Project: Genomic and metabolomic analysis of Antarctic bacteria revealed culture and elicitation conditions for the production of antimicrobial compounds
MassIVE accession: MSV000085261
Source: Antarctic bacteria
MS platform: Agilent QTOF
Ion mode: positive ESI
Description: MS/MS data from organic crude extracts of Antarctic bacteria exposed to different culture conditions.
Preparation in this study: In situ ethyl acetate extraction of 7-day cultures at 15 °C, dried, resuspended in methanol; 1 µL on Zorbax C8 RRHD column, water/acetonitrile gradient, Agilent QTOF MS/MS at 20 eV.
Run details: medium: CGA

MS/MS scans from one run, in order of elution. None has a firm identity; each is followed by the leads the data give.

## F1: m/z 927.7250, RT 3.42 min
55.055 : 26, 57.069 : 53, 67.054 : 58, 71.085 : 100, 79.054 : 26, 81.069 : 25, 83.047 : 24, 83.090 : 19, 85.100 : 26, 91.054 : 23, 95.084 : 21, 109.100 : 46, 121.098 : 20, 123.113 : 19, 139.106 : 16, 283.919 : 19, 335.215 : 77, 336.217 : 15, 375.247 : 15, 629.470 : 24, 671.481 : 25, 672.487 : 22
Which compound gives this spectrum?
Tentative composition C57H99O9+.
Annotated peaks: 671.481 C41H67O7+; 629.470 C39H65O6+; 109.100 C8H13+; 95.084 C7H11+; 91.054 C7H7+; 85.100 C6H13+; 83.047 C5H7O+; 81.069 C6H9+; 79.054 C6H7+; 71.085 C5H11+; 67.054 C5H7+; 57.069 C4H9+; 55.055 C4H7+

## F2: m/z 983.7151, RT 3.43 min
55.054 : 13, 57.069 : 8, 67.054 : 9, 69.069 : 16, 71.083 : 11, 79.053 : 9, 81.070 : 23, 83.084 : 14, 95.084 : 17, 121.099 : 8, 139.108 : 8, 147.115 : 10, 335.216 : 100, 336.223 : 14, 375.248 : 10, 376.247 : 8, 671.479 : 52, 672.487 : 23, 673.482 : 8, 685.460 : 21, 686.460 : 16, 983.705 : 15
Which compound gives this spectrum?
Likely formula C57H100O11 ([M+Na]+, ion C57H100NaO11+).
Annotated peaks: 983.705 C57H100NaO11+ (precursor); 671.479 C39H68NaO7+; 375.248 C21H36NaO4+; 335.216 C18H32NaO4+; 139.108 C7H16NaO+; 83.084 C6H11+; 81.070 C6H9+; 79.053 C6H7+; 69.069 C5H9+; 67.054 C5H7+; 57.069 C4H9+; 55.054 C4H7+

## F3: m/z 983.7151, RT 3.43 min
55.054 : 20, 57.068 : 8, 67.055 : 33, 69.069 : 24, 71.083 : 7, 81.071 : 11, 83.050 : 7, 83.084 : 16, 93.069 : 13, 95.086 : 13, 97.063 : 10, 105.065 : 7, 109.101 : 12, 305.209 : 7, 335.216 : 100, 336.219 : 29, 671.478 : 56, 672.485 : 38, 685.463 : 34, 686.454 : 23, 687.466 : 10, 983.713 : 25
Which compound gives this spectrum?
Likely formula C57H100O11 ([M+Na]+, ion C57H100NaO11+).
Annotated peaks: 983.713 C57H100NaO11+ (precursor); 671.478 C39H68NaO7+; 335.216 C18H32NaO4+; 109.101 C8H13+; 95.086 C7H11+; 93.069 C7H9+; 83.084 C6H11+; 83.050 C5H7O+; 81.071 C6H9+; 69.069 C5H9+; 67.055 C5H7+; 57.068 C4H9+; 55.054 C4H7+

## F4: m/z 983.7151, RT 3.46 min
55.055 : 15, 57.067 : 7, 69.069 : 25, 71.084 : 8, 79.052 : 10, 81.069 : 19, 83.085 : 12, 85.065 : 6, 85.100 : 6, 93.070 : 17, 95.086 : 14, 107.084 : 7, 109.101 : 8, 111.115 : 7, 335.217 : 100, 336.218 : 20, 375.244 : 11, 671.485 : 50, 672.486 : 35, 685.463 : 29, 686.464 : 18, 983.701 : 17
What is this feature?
Likely formula C57H100O11 ([M+Na]+, ion C57H100NaO11+).
Annotated peaks: 109.101 C8H13+; 95.086 C7H11+; 93.070 C7H9+; 85.100 C6H13+; 85.065 C5H9O+; 83.085 C6H11+; 81.069 C6H9+; 71.084 C5H11+; 69.069 C5H9+; 55.055 C4H7+

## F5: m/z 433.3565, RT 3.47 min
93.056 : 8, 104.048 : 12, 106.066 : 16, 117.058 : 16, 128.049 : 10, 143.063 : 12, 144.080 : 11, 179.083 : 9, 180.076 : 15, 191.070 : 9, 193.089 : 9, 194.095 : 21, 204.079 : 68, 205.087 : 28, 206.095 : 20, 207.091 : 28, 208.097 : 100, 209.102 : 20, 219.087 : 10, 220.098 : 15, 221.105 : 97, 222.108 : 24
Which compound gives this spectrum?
Likely formula C30H44N2 ([M+H]+, ion C30H45N2+).
Annotated peaks: 221.105 C15H13N2+; 207.091 C14H11N2+; 206.095 C15H12N+; 204.079 C15H10N+; 194.095 C14H12N+; 179.083 C14H11+; 144.080 C10H10N+; 128.049 C9H6N+; 106.066 C7H8N+; 104.048 C7H6N+

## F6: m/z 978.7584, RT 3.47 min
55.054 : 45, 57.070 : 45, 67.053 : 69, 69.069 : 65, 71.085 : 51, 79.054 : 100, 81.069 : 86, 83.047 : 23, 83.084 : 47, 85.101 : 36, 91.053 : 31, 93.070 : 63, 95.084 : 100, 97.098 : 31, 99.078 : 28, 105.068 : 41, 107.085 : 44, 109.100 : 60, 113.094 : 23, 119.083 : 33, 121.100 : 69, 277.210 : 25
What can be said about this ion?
Tentative composition C57H104NO11+.
Annotated peaks: 121.100 C9H13+; 113.094 C7H13O+; 109.100 C8H13+; 107.085 C8H11+; 95.084 C7H11+; 93.070 C7H9+; 91.053 C7H7+; 85.101 C6H13+; 83.084 C6H11+; 81.069 C6H9+; 79.054 C6H7+; 71.085 C5H11+; 69.069 C5H9+; 67.053 C5H7+; 57.070 C4H9+; 55.054 C4H7+

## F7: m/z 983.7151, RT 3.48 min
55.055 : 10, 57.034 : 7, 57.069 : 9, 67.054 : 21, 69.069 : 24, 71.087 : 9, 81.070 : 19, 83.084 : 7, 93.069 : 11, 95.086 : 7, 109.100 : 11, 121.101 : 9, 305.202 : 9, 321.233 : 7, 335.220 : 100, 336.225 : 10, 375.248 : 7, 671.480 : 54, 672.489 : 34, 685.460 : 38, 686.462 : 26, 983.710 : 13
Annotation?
Likely formula C57H100O11 ([M+Na]+, ion C57H100NaO11+). Likely class: Glycerolipids.
Annotated peaks: 983.710 C57H100NaO11+ (precursor); 121.101 C9H13+; 109.100 C8H13+; 95.086 C7H11+; 93.069 C7H9+; 83.084 C6H11+; 81.070 C6H9+; 71.087 C5H11+; 69.069 C5H9+; 67.054 C5H7+; 57.069 C4H9+; 57.034 C3H5O+; 55.055 C4H7+

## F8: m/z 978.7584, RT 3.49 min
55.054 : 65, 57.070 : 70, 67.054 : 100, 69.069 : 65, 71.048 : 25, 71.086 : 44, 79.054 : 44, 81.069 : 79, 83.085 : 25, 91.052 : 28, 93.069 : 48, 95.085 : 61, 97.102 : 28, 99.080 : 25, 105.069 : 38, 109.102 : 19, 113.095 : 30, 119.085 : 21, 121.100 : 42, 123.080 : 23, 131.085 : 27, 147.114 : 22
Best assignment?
Tentative composition C57H104NO11+.
Annotated peaks: 131.085 C10H11+; 123.080 C8H11O+; 121.100 C9H13+; 119.085 C9H11+; 113.095 C7H13O+; 109.102 C8H13+; 105.069 C8H9+; 99.080 C6H11O+; 97.102 C7H13+; 95.085 C7H11+; 93.069 C7H9+; 91.052 C7H7+; 83.085 C6H11+; 81.069 C6H9+; 79.054 C6H7+; 71.086 C5H11+; 71.048 C4H7O+; 69.069 C5H9+; 67.054 C5H7+; 57.070 C4H9+; 55.054 C4H7+

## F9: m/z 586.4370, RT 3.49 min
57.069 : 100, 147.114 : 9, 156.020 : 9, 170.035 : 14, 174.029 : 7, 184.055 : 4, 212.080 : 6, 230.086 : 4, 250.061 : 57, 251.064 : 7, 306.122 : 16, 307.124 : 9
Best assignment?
Tentative composition C36H61NO3P+.
Annotated peaks: 306.122 C16H21NO3P+; 250.061 C12H13NO3P+; 57.069 C4H9+

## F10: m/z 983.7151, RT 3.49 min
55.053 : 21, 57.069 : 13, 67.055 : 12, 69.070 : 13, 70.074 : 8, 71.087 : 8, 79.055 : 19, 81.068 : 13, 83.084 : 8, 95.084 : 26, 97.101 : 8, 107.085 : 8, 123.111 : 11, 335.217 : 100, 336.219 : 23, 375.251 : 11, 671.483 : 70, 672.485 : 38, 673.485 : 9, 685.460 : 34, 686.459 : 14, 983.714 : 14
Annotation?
Likely formula C57H100O11 ([M+Na]+, ion C57H100NaO11+). Likely class: Glycerolipids.
Annotated peaks: 983.714 C57H100NaO11+ (precursor); 335.217 C18H32NaO4+; 107.085 C8H11+; 97.101 C7H13+; 83.084 C6H11+; 79.055 C6H7+; 71.087 C5H11+; 69.070 C5H9+; 67.055 C5H7+; 57.069 C4H9+; 55.053 C4H7+

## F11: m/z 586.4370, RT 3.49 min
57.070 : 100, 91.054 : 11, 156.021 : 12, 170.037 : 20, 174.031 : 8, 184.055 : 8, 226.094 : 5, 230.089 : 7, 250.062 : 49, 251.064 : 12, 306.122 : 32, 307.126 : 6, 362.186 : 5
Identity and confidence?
Tentative composition C36H61NO3P+.
Annotated peaks: 362.186 C20H29NO3P+; 306.122 C16H21NO3P+; 250.062 C12H13NO3P+; 174.031 C6H9NO3P+; 91.054 C7H7+; 57.070 C4H9+

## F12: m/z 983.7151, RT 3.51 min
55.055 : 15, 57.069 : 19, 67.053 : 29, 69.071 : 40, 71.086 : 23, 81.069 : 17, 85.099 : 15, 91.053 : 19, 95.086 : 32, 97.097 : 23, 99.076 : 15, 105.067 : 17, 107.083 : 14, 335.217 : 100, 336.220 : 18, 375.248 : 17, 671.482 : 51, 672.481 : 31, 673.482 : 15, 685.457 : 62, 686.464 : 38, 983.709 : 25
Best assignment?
Likely formula C57H100O11 ([M+Na]+, ion C57H100NaO11+).
Annotated peaks: 983.709 C57H100NaO11+ (precursor); 685.457 C39H66NaO8+; 95.086 C7H11+; 91.053 C7H7+; 85.099 C6H13+; 71.086 C5H11+; 69.071 C5H9+; 57.069 C4H9+; 55.055 C4H7+

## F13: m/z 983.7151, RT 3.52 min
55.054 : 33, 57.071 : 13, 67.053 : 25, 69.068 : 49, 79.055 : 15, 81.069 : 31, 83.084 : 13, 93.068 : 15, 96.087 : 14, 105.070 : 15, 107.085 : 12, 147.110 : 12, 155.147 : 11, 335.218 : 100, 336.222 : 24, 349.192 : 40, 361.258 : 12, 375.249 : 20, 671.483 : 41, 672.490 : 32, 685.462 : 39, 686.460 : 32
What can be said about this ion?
Tentative composition C57H100NaO11+.
Annotated peaks: 361.258 C19H37O6+; 107.085 C8H11+; 105.070 C8H9+; 83.084 C6H11+; 81.069 C6H9+; 79.055 C6H7+; 69.068 C5H9+; 57.071 C4H9+; 55.054 C4H7+

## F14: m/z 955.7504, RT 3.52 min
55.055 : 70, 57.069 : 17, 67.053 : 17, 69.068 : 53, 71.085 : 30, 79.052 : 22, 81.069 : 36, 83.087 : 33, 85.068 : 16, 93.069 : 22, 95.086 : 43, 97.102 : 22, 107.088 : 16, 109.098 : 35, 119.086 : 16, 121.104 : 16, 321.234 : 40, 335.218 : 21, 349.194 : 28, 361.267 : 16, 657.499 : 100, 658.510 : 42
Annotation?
Likely formula C57H104O9 ([M+Na]+, ion C57H104NaO9+). This scan alone may not settle the call.
Annotated peaks: 657.499 C39H70NaO6+; 361.267 C21H38NaO3+; 119.086 C9H11+; 97.102 C7H13+; 95.086 C7H11+; 93.069 C7H9+; 83.087 C6H11+; 71.085 C5H11+; 69.068 C5H9+; 57.069 C4H9+; 55.055 C4H7+

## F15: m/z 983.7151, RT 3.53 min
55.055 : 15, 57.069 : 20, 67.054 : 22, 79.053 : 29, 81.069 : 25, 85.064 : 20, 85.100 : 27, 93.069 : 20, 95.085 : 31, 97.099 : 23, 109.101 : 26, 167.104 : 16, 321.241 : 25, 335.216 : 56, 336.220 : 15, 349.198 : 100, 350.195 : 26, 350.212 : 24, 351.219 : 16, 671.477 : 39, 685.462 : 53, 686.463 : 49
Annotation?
Tentative composition C57H100NaO11+.
Annotated peaks: 351.219 C20H31O5+; 335.216 C18H32NaO4+; 167.104 C8H16NaO2+; 109.101 C8H13+; 95.085 C7H11+; 85.100 C6H13+; 85.064 C5H9O+; 81.069 C6H9+; 67.054 C5H7+; 57.069 C4H9+; 55.055 C4H7+
